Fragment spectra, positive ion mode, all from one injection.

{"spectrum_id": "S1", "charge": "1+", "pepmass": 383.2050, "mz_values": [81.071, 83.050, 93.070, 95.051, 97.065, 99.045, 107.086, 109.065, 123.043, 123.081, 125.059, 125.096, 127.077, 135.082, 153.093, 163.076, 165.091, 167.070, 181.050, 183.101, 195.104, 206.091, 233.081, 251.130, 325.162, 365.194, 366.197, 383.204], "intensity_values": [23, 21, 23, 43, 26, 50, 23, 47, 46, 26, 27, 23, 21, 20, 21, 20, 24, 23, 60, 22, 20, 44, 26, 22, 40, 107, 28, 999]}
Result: Tentative composition C18H32NaO7+. Confidence 0.57. Eluted at 2.4 min.
Assigned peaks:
81.071: C6H9+
93.070: C7H9+
97.065: C6H9O+
99.045: C5H7O2+
107.086: C8H11+
109.065: C7H9O+
123.043: C7H7O2+
125.059: C7H9O2+
163.076: C10H11O2+
165.091: C10H13O2+
167.070: C9H11O3+
181.050: C9H9O4+
183.101: C10H15O3+
325.162: C15H26NaO6+
365.194: C18H30NaO6+
383.204: C18H32NaO7+ precursor

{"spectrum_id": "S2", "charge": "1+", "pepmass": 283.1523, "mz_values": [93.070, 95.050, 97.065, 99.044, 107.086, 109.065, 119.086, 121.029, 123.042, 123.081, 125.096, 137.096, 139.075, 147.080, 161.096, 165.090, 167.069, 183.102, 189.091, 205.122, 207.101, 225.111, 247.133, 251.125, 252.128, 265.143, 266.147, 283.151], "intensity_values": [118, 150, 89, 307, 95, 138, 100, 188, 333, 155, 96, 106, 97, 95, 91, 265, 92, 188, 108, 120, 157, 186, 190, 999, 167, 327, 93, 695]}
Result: Ion C13H24NaO5+, likely [M+Na]+ of C13H24O5; structure open. This scan alone may not settle the call. Confidence 0.71. Eluted at 2.4 min.
Assigned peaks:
93.070: C7H9+
95.050: C6H7O+
97.065: C6H9O+
99.044: C5H7O2+
107.086: C8H11+
109.065: C7H9O+
119.086: C9H11+
121.029: C7H5O2+
123.042: C5H8NaO2+
137.096: C9H13O+
139.075: C8H11O2+
147.080: C10H11O+
161.096: C11H13O+
167.069: C7H12NaO3+
183.102: C10H15O3+
205.122: C13H17O2+
251.125: C12H20NaO4+
283.151: C13H24NaO5+ precursor

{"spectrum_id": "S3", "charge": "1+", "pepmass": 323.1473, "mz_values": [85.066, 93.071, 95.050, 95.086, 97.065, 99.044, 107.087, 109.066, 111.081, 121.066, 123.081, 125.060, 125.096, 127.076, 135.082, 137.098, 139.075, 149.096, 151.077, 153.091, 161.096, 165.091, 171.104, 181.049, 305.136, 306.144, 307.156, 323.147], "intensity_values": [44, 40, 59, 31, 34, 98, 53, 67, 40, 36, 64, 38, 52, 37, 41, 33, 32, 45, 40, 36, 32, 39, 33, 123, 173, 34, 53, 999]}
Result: Ion C15H24NaO6+, likely [M+Na]+ of C15H24O6; structure open. Confidence 0.85. Eluted at 2.5 min.
Assigned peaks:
95.050: C6H7O+
95.086: C7H11+
97.065: C6H9O+
99.044: C5H7O2+
111.081: C7H11O+
125.060: C7H9O2+
127.076: C7H11O2+
139.075: C8H11O2+
149.096: C10H13O+
153.091: C9H13O2+
161.096: C11H13O+
165.091: C10H13O2+
181.049: C9H9O4+
305.136: C15H22NaO5+
306.144: C15H23NaO5+•
323.147: C15H24NaO6+ precursor

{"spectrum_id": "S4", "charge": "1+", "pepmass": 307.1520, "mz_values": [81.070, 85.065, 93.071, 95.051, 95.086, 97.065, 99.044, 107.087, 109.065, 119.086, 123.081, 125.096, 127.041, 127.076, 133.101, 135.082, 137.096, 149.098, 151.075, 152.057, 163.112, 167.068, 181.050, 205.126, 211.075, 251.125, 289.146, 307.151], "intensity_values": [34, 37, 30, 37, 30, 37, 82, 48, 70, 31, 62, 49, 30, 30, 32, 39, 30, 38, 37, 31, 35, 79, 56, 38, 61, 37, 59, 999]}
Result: Ion C15H24NaO5+, likely [M+Na]+ of C15H24O5; structure open. Confidence 0.79. Eluted at 2.5 min.
Assigned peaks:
81.070: C6H9+
85.065: C5H9O+
95.086: C7H11+
97.065: C6H9O+
99.044: C5H7O2+
109.065: C7H9O+
119.086: C9H11+
127.076: C7H11O2+
133.101: C10H13+
137.096: C9H13O+
151.075: C9H11O2+
163.112: C11H15O+
167.068: C7H12NaO3+
181.050: C9H9O4+
251.125: C12H20NaO4+
307.151: C15H24NaO5+ precursor

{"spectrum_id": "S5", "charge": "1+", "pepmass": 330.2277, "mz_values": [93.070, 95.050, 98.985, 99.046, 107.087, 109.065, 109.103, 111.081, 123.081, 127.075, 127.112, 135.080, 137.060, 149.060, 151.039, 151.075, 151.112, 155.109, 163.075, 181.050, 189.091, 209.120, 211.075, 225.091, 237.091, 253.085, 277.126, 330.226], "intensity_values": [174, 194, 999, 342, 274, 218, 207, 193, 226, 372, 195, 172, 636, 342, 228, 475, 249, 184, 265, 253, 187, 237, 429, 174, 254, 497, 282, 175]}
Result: Ion C17H32NO5+, likely [M+NH4]+ of C17H28O5; structure open. Confidence 0.74. Eluted at 2.5 min.
Assigned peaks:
93.070: C7H9+
95.050: C6H7O+
109.065: C7H9O+
111.081: C7H11O+
127.075: C7H11O2+
127.112: C8H15O+
137.060: C8H9O2+
149.060: C9H9O2+
151.039: C8H7O3+
151.075: C9H11O2+
151.112: C10H15O+
163.075: C10H11O2+
181.050: C9H9O4+
330.226: C17H32NO5+ precursor

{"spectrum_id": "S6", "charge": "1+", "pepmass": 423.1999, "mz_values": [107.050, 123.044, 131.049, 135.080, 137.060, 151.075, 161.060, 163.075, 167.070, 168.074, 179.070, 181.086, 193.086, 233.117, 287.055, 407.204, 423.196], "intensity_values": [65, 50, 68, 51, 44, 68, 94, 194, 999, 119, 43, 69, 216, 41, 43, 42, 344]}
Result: [M+H]+ of C22H30O8; best candidate, uncertain: 5,5'-Dimethoxysecoisolariciresinol, COc1cc(CC(CO)C(CO)Cc2cc(OC)c(O)c(OC)c2)cc(OC)c1O. Confidence 0.54. Eluted at 2.5 min.
Assigned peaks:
107.050: C7H7O+
123.044: C7H7O2+
131.049: C9H7O+
137.060: C8H9O2+
151.075: C9H11O2+
161.060: C10H9O2+
163.075: C10H11O2+
167.070: C9H11O3+
179.070: C10H11O3+
181.086: C10H13O3+
193.086: C11H13O3+
233.117: C14H17O3+
Structure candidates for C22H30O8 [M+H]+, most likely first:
0.54 5,5'-Dimethoxysecoisolariciresinol, COc1cc(CC(CO)C(CO)Cc2cc(OC)c(O)c(OC)c2)cc(OC)c1O
0.04 COc1cc(CC(O)C(O)CC(O)CCc2cc(OC)c(O)c(OC)c2)ccc1O
0.42 something else

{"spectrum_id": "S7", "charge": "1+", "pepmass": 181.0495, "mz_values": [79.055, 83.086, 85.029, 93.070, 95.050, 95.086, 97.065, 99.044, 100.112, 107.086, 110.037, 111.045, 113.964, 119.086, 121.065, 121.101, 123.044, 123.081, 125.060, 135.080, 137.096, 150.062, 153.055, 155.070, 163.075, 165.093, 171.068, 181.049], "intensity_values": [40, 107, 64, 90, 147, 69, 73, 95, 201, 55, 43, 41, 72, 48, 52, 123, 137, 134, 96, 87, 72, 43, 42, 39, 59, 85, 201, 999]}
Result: The ion is C9H9O4+. Eluted at 2.5 min.

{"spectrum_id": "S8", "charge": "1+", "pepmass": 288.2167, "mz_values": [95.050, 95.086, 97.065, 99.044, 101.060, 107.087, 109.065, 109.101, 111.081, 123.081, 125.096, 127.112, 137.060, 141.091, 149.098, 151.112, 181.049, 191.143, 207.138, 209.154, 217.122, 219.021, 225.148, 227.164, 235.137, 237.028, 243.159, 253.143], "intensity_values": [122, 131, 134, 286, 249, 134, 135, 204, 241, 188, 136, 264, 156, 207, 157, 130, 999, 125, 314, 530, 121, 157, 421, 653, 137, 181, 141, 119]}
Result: Tentative composition C15H30NO4+. Confidence 0.62. Eluted at 2.5 min.
Assigned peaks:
95.050: C6H7O+
95.086: C7H11+
97.065: C6H9O+
99.044: C5H7O2+
101.060: C5H9O2+
109.065: C7H9O+
109.101: C8H13+
111.081: C7H11O+
127.112: C8H15O+
137.060: C8H9O2+
141.091: C8H13O2+
151.112: C10H15O+
191.143: C13H19O+
207.138: C13H19O2+
209.154: C13H21O2+
225.148: C13H21O3+
227.164: C13H23O3+
243.159: C13H23O4+

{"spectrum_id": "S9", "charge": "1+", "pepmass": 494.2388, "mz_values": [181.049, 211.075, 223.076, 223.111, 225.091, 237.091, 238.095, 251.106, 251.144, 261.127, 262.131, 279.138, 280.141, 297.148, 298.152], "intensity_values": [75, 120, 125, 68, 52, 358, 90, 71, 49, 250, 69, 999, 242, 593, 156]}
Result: Ion C25H36NO9+, likely [M+NH4]+ of C25H32O9; structure open. Confidence 0.97. Eluted at 2.5 min.
Assigned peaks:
181.049: C9H9O4+
211.075: C14H11O2+
223.076: C15H11O2+
225.091: C15H13O2+
237.091: C16H13O2+
251.144: C18H19O+
261.127: C19H17O+
297.148: C19H21O3+

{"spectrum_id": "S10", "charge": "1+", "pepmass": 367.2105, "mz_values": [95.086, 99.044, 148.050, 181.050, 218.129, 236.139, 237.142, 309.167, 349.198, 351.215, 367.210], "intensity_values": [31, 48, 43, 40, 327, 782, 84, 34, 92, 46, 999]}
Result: Tentative composition C18H32NaO6+. This scan alone may not settle the call. Confidence 0.60. Eluted at 2.5 min.
Assigned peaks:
95.086: C7H11+
99.044: C5H7O2+
181.050: C9H9O4+
309.167: C15H26NaO5+
349.198: C18H30NaO5+
367.210: C18H32NaO6+ precursor
Structure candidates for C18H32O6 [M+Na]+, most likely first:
0.08 delta14-9-PhytoF, CCC(O)C=CC(O)C1CC(O)C(CCCCCCCC(=O)O)O1
0.03 delta10-13-PhytoF, CCC1OC(C(O)C=CC(O)CCCCCCCC(=O)O)CC1O
0.03 delta14-10-PhytoF, CCC(O)C=CC1OC(C(O)CCCCCCCC(=O)O)CC1O
0.03 FA 18:2+4O, CCC(O)C1CC(O)C(C=CC(O)CCCCCCCC(=O)O)O1
0.83 something else

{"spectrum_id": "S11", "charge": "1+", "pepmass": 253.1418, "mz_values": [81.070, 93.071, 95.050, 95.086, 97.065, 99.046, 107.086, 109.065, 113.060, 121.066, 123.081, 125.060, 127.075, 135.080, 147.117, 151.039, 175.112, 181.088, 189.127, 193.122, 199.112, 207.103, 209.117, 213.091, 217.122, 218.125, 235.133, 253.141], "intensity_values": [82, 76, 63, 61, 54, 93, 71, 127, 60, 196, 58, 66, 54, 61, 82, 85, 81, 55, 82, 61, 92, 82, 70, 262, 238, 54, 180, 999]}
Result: Neutral losses: H2O to 235.133, 2 H2O to 217.122. By mass alone: 147.117 C11H15+, 127.075 C7H11O2+, 125.060 C7H9O2+, 113.060 C6H9O2+, 109.065 C7H9O+, 97.065 C6H9O+, 95.086 C7H11+, 81.070 C6H9+. Eluted at 2.6 min.

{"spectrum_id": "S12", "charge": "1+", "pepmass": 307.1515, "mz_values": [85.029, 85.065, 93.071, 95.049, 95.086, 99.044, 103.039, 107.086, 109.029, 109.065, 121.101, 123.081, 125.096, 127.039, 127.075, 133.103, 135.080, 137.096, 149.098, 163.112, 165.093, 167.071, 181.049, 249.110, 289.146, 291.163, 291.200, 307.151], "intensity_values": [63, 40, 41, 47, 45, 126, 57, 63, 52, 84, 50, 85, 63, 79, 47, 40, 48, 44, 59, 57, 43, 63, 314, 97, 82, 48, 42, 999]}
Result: Ion C15H24NaO5+, likely [M+Na]+ of C15H24O5; structure open. Confidence 0.80. Eluted at 2.6 min.
Assigned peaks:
85.029: C4H5O2+
85.065: C5H9O+
95.049: C6H7O+
95.086: C7H11+
99.044: C5H7O2+
103.039: C4H7O3+
107.086: C8H11+
109.029: C6H5O2+
109.065: C7H9O+
127.039: C6H7O3+
127.075: C7H11O2+
137.096: C9H13O+
163.112: C11H15O+
167.071: C9H11O3+
181.049: C9H9O4+
249.110: C12H18NaO4+
307.151: C15H24NaO5+ precursor

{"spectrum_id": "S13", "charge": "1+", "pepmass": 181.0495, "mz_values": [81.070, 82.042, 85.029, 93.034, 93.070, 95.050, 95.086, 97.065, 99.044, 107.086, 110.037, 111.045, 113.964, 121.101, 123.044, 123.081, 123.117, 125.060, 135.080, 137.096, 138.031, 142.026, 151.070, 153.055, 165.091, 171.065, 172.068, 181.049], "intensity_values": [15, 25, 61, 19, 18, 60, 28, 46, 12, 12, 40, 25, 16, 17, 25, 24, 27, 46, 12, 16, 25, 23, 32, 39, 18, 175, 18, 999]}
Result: [M+H-H2O]+ of C9H10O5; best candidate, uncertain: Syringic acid, COc1cc(C(=O)O)cc(OC)c1O. Confidence 0.57. Eluted at 2.6 min.
Assigned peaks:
81.070: C6H9+
85.029: C4H5O2+
93.034: C6H5O+
93.070: C7H9+
95.050: C6H7O+
97.065: C6H9O+
99.044: C5H7O2+
110.037: C6H6O2+•
111.045: C6H7O2+
123.044: C7H7O2+
125.060: C7H9O2+
138.031: C7H6O3+•
142.026: C6H6O4+•
153.055: C8H9O3+
181.049: C9H9O4+ precursor
Structure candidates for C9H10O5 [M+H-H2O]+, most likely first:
0.57 Syringic acid, COc1cc(C(=O)O)cc(OC)c1O
0.04 3-Hydroxy-4,5-dimethoxybenzoic acid, COc1cc(C(=O)O)cc(O)c1OC
0.39 something else

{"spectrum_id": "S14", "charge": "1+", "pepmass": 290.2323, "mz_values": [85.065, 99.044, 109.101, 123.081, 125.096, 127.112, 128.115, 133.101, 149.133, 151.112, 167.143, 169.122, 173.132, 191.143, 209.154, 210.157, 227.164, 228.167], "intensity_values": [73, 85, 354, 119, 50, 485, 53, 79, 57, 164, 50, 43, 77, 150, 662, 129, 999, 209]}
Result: Ion C15H32NO4+, likely [M+NH4]+ of C15H28O4; structure open. Confidence 0.86. Eluted at 2.6 min.
Assigned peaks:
85.065: C5H9O+
99.044: C5H7O2+
109.101: C8H13+
127.112: C8H15O+
133.101: C10H13+
149.133: C11H17+
151.112: C10H15O+
173.132: C13H17+
191.143: C13H19O+
209.154: C13H21O2+
227.164: C13H23O3+

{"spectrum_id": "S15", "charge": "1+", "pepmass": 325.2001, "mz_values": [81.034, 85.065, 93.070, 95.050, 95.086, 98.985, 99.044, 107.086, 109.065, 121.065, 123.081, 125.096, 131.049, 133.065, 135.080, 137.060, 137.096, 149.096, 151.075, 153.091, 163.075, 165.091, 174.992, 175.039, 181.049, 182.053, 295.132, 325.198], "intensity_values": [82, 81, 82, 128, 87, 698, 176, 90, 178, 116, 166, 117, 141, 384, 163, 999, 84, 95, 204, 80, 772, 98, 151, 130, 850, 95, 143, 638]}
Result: By mass alone: 149.096 C10H13O+, 121.065 C8H9O+, 109.065 C7H9O+, 107.086 C8H11+, 99.044 C5H7O2+, 95.086 C7H11+, 95.050 C6H7O+, 93.070 C7H9+, 85.065 C5H9O+, 81.034 C5H5O+. Formula candidates: C18H29O5+ (81% of fragment height). Eluted at 2.6 min.

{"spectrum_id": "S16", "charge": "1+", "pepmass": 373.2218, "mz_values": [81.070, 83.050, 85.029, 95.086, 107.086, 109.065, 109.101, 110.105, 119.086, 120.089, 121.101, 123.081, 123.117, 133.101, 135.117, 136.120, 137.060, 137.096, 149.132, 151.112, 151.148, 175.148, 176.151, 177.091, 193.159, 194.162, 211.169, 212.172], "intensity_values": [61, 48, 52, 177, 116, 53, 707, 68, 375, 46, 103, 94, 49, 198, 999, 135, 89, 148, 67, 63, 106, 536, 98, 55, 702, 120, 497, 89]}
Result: Ion C19H33O7+, likely [M+H]+ of C19H32O7; structure open. Likely class: Fatty Acyls. Confidence 0.98. Eluted at 2.6 min.
Assigned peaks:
81.070: C6H9+
83.050: C5H7O+
85.029: C4H5O2+
95.086: C7H11+
107.086: C8H11+
109.065: C7H9O+
109.101: C8H13+
119.086: C9H11+
123.117: C9H15+
133.101: C10H13+
135.117: C10H15+
137.060: C8H9O2+
137.096: C9H13O+
149.132: C11H17+
151.112: C10H15O+
151.148: C11H19+
175.148: C13H19+
177.091: C11H13O2+
193.159: C13H21O+
211.169: C13H23O2+
Structure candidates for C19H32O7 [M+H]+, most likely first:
0.12 CC1=CC(=O)CC(C)(C)C1CCC(C)OC1OC(CO)C(O)C(O)C1O
0.88 something else

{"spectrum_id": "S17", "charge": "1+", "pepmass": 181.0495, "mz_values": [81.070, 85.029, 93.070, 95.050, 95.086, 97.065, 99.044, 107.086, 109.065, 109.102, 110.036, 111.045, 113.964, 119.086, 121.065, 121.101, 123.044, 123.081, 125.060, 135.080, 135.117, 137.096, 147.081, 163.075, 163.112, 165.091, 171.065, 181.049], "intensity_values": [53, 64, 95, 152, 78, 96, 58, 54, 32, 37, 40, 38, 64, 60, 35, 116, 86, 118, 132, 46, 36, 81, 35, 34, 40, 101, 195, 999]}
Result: The ion is C9H9O4+. Eluted at 2.7 min.

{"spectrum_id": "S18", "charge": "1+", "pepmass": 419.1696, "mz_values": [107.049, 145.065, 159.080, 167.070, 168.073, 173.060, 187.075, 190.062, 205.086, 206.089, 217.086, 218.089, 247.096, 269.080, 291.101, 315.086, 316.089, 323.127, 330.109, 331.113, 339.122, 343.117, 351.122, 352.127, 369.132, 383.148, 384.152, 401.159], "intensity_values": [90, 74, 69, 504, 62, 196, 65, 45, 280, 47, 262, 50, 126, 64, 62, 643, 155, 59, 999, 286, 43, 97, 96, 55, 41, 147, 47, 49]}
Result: Likely syringaresinol, COc1cc(C2OCC3C(c4cc(OC)c(O)c(OC)c4)OCC23)cc(OC)c1O or a close isomer (C22H26O8, [M+H]+). Confidence 0.80. Eluted at 2.7 min.
Assigned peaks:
107.049: C7H7O+
145.065: C10H9O+
159.080: C11H11O+
167.070: C9H11O3+
173.060: C11H9O2+
187.075: C12H11O2+
205.086: C12H13O3+
217.086: C13H13O3+
247.096: C14H15O4+
269.080: C16H13O4+
291.101: C19H15O3+
315.086: C17H15O6+
330.109: C18H18O6+•
339.122: C20H19O5+
343.117: C19H19O6+
351.122: C21H19O5+
383.148: C22H23O6+
401.159: C22H25O7+
Structure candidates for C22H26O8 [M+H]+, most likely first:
0.44 syringaresinol, COc1cc(C2OCC3C(c4cc(OC)c(O)c(OC)c4)OCC23)cc(OC)c1O
0.56 something else

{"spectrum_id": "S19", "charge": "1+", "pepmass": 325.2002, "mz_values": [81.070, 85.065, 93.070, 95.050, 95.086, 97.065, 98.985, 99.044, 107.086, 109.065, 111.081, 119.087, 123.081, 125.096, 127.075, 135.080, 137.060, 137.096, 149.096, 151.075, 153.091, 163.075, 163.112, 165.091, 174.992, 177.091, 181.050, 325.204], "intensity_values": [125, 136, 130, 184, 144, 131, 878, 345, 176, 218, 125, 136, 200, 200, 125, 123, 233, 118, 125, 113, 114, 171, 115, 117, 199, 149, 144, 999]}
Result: By mass alone: 163.112 C11H15O+, 137.096 C9H13O+, 127.075 C7H11O2+, 111.081 C7H11O+, 109.065 C7H9O+, 107.086 C8H11+, 99.044 C5H7O2+, 97.065 C6H9O+, 95.086 C7H11+, 95.050 C6H7O+, 93.070 C7H9+, 85.065 C5H9O+, 81.070 C6H9+. Eluted at 2.8 min.

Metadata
Listed for the study as a whole: Homo sapiens, environmental samples
Acquired on: Orbitrap (Q-Exactive)
Preparation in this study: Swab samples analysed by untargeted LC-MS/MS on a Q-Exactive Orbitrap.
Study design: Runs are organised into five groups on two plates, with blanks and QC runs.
Material: swab
